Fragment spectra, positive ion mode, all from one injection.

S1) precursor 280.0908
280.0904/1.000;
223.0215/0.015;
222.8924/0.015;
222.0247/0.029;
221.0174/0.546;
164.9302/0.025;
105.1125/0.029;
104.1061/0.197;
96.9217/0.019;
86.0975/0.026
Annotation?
[M+Na]+ of C8H20NO6P; best candidate, uncertain: Glycero-3-phosphocholine, C[N+](C)(C)CCOP(=O)([O-])OCC(O)CO. A better scan would help confirm this. Confidence 0.54. RT = 16 s.
Assigned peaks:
  104.1061: C5H14NO+
  221.0174: C5H11NaO6P+
  280.0904: C8H20NNaO6P+ (precursor)
Ranked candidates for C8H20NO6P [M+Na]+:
  Glycero-3-phosphocholine, C[N+](C)(C)CCOP(=O)([O-])OCC(O)CO, p=54%
  beta-glycerylphosphocholine, C[N+](C)(C)CCOP(=O)([O-])OC(CO)CO, p=12%
  other, p=34%

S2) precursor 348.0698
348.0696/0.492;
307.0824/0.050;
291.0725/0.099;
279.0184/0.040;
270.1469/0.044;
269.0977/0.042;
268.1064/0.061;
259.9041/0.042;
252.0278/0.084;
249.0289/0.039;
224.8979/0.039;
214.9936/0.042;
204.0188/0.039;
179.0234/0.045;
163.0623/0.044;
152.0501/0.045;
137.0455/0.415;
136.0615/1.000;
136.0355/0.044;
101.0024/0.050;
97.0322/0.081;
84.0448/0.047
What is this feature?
[M+H]+ of C10H14N5O7P; probably adenosine 5'-monophosphate, Nc1ncnc2c1ncn2C1OC(COP(=O)(O)O)C(O)C1O or a near isomer. Confidence 0.89. RT = 30 s.
Assigned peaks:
  84.0448: C4H6NO+
  136.0615: C5H6N5+
  137.0455: C5H5N4O+
  252.0278: C8H7N5O3P+
  348.0696: C10H15N5O7P+ (precursor)
Ranked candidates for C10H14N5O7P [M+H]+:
  adenosine 5'-monophosphate, Nc1ncnc2c1ncn2C1OC(COP(=O)(O)O)C(O)C1O, p=26%
  2'-Adenylic acid, Nc1ncnc2c1ncn2C1OC(CO)C(O)C1OP(=O)(O)O, p=19%
  3'-AMP, Nc1ncnc2c1ncn2C1OC(CO)C(OP(=O)(O)O)C1O, p=6%
  N=c1ncn(C2OC(COP(=O)(O)O)C(O)C2O)c2nc[nH]c12, p=6%
  Alpha-adenosine monophosphate, Nc1ncnc2ncn(C3OC(COP(=O)(O)O)C(O)C3O)c12, p=5%
  other, p=38%

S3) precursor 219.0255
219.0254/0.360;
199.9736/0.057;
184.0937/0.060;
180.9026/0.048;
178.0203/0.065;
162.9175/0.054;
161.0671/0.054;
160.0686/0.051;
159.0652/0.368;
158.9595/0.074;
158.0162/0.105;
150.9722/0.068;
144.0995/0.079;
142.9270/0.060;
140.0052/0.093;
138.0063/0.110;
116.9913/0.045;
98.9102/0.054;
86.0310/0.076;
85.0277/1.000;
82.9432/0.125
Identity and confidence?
Likely inorganic or metal-containing ion. A better scan would help confirm this. Confidence 0.68. RT = 17 s

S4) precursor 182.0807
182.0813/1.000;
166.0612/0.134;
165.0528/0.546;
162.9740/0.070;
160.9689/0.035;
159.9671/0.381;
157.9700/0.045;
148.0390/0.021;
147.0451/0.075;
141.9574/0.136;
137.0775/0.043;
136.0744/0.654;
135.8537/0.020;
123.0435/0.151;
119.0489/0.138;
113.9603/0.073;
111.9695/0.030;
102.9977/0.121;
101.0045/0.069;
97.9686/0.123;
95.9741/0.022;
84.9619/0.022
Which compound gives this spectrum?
Tyrosine, NC(Cc1ccc(O)cc1)C(=O)O; C9H11NO3, [M+H]+. No standard was run. RT = 34 s

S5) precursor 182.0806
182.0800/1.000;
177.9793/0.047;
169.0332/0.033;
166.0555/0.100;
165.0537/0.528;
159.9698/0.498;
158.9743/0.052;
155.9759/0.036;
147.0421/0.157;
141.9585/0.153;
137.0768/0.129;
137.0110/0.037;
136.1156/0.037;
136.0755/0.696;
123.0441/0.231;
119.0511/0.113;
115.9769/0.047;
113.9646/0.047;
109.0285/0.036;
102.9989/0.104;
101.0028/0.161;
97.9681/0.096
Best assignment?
Composition C9H12NO3+; not identified further. A better scan would help confirm this. RT = 33 s

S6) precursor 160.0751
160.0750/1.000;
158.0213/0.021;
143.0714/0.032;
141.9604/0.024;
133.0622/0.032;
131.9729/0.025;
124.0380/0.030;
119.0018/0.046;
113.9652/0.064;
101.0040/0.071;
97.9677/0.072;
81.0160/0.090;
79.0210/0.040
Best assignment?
Ion formula probably C10H10NO+. A better scan would help confirm this. RT = 35 s

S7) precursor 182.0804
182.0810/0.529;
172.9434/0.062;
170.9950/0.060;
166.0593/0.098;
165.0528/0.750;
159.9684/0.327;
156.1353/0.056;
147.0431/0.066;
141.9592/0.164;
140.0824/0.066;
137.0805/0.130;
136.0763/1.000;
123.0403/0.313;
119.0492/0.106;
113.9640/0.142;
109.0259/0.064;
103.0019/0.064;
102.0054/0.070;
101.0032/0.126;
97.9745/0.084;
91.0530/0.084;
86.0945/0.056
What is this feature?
Composition C9H12NO3+; not identified further. A better scan would help confirm this. RT = 23 s

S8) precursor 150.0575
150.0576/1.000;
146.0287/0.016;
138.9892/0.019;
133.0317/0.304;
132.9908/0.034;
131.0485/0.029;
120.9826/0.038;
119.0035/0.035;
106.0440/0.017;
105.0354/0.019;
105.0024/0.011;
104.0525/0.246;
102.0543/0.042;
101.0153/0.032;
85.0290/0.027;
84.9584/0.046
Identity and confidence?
Likely Methionine, CSCCC(N)C(=O)O (C5H11NO2S, [M+H]+). Confidence 0.87. RT = 23 s.
Assigned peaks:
  85.0290: C4H5O2+
  102.0543: C4H8NO2+
  104.0525: C4H10NS+
  105.0354: C4H9OS+
  133.0317: C5H9O2S+
  150.0576: C5H12NO2S+ (precursor)
Ranked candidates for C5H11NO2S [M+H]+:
  Methionine, CSCCC(N)C(=O)O, p=87%
  other, p=13%

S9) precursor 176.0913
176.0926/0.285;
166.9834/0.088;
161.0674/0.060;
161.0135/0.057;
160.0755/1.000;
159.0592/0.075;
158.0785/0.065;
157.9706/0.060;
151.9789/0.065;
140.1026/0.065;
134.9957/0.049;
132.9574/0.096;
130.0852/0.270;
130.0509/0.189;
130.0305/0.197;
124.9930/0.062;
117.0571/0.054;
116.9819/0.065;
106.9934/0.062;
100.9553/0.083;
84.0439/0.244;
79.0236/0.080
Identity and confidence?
C7H14NO4+; most likely C7H13NO4 as [M+H]+. No structure assigned. RT = 32 s

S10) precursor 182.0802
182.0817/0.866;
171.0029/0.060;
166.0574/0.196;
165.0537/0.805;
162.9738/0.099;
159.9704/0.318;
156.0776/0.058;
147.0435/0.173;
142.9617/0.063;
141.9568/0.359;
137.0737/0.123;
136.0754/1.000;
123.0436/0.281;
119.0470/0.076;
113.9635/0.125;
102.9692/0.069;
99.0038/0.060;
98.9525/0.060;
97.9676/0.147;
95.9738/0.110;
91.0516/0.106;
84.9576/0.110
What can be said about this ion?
Likely Tyrosine, NC(Cc1ccc(O)cc1)C(=O)O (C9H11NO3, [M+H]+). Likely class: Carboxylic acids and derivatives. A better scan would help confirm this. Confidence 0.87. RT = 32 s.
Assigned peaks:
  123.0436: C7H7O2+
  136.0754: C8H10NO+ tyrosine immonium
  147.0435: C9H7O2+
  165.0537: C9H9O3+
  182.0817: C9H12NO3+ (precursor)
Ranked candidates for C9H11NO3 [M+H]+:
  Tyrosine, NC(Cc1ccc(O)cc1)C(=O)O, p=87%
  other, p=13%

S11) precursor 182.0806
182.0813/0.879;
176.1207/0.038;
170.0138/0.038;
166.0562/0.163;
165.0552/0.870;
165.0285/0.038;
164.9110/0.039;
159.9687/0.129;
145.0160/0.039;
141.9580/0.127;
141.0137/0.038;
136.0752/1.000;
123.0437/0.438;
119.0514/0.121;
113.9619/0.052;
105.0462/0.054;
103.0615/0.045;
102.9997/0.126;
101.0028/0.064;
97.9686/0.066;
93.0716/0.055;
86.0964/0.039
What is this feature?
Composition C9H12NO3+; not identified further. A better scan would help confirm this. RT = 22 s

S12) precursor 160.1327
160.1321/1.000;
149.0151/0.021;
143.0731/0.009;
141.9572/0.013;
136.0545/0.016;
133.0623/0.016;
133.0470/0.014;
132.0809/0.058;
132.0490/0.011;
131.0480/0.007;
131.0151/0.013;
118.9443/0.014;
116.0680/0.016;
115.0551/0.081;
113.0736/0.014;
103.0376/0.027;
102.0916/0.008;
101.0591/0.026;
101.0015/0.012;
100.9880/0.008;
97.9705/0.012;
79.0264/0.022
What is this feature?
Ion formula probably C8H18NO2+. RT = 21 s

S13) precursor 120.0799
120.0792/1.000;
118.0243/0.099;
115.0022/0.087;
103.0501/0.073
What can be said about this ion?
Composition C8H10N+; not identified further. A better scan would help confirm this. RT = 38 s

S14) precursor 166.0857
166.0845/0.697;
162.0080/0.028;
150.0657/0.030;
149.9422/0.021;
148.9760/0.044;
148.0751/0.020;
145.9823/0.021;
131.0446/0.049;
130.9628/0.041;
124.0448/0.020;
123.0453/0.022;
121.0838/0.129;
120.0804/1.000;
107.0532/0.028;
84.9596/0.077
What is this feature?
C9H12NO2+; most likely C9H11NO2 as [M+H]+. No structure assigned. A better scan would help confirm this. Confidence 0.92. RT = 39 s.
Assigned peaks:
  120.0804: C8H10N+
  166.0845: C9H12NO2+ (precursor)
Ranked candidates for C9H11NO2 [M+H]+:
  Phenylalanine, NC(Cc1ccccc1)C(=O)O, p=23%
  other, p=77%

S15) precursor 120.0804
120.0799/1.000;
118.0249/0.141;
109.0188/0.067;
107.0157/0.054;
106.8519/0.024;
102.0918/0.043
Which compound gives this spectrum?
Ion formula probably C8H10N+. RT = 39 s

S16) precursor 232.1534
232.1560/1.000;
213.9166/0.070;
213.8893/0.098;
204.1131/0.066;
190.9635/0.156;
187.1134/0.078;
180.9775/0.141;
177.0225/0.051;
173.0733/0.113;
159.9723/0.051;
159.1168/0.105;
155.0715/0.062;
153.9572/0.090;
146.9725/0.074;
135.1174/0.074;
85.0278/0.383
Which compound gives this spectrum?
Fragments with one fitting formula: 85.0278 C4H5O2+. No confident formula. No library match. RT = 45 s

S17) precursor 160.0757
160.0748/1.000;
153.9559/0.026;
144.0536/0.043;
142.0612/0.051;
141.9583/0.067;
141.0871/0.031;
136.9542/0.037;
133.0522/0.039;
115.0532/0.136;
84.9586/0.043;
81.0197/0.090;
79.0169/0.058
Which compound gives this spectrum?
[M+H]+ of C10H9NO; best candidate, uncertain: Drinidene, NC=C1Cc2ccccc2C1=O. Confidence 0.53. RT = 36 s.
Assigned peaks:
  79.0169: C5H3O+
  81.0197: C4H3NO+•
  115.0532: C9H7+
  133.0522: C8H7NO+•
  160.0748: C10H10NO+ (precursor)
Ranked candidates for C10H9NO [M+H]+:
  Drinidene, NC=C1Cc2ccccc2C1=O, p=53%
  2-amino-4H-naphthalen-1-one, NC1=CCc2ccccc2C1=O, p=5%
  5-aminonaphthalen-1-ol, Nc1cccc2c(O)cccc12, p=4%
  other, p=38%

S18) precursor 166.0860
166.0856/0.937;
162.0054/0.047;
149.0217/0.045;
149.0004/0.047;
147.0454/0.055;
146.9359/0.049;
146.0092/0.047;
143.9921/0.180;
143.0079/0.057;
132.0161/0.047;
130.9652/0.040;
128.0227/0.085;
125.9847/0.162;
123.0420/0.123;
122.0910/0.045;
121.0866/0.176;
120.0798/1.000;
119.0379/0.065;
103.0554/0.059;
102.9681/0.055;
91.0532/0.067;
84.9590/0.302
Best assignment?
C9H12NO2+; most likely C9H11NO2 as [M+H]+. No structure assigned. A better scan would help confirm this. Confidence 0.92. RT = 36 s.
Assigned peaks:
  91.0532: C7H7+
  120.0798: C8H10N+
  166.0856: C9H12NO2+ (precursor)
Ranked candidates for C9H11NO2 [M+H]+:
  Phenylalanine, NC(Cc1ccccc1)C(=O)O, p=23%
  other, p=77%

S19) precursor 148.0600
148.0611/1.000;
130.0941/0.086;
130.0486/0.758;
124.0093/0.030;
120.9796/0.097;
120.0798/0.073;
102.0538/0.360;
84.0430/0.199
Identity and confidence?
Likely glutamic acid, NC(CCC(=O)O)C(=O)O (C5H9NO4, [M+H]+). Confidence 0.86. RT = 28 s.
Assigned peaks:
  84.0430: C4H6NO+
  102.0538: C4H8NO2+
  130.0486: C5H8NO3+
  148.0611: C5H10NO4+ (precursor)
Ranked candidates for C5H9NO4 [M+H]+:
  glutamic acid, NC(CCC(=O)O)C(=O)O, p=86%
  other, p=14%

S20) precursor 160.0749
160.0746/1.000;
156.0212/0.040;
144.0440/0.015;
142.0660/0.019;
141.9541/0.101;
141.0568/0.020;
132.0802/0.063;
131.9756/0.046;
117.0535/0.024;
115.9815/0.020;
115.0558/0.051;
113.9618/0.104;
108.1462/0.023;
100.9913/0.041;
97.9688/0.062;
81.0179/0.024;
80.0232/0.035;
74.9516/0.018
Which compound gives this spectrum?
Ion formula probably C10H10NO+. A better scan would help confirm this. RT = 46 s

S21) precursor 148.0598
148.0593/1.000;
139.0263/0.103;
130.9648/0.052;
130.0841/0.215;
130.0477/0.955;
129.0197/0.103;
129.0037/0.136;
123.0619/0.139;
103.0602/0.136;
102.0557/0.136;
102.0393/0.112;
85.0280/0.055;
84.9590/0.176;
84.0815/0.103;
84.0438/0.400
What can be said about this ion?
Composition C5H10NO4+; not identified further. A better scan would help confirm this. RT = 27 s

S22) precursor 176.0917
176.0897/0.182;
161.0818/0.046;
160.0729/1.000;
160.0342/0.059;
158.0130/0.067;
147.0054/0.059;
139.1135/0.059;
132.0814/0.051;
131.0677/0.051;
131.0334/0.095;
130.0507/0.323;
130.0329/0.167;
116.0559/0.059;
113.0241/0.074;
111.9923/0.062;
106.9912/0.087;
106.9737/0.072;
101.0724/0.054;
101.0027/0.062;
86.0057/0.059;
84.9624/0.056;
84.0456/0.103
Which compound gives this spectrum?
Ion formula probably C7H14NO4+. Confidence 0.80. RT = 33 s.
Assigned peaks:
  131.0334: C5H7O4+
  176.0897: C7H14NO4+ (precursor)

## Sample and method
Species: Mus musculus
Acquired on: maXis
Study design: Untargeted metabolomics of mouse tissues (feces, cecum, small and fetal intestine, placenta, brain) in a murine model of autism. Dams were given Streptococcus or saline, and PIC or saline control treatments, and offspring and maternal samples were profiled.
Dataset: CalTech murine model autism study
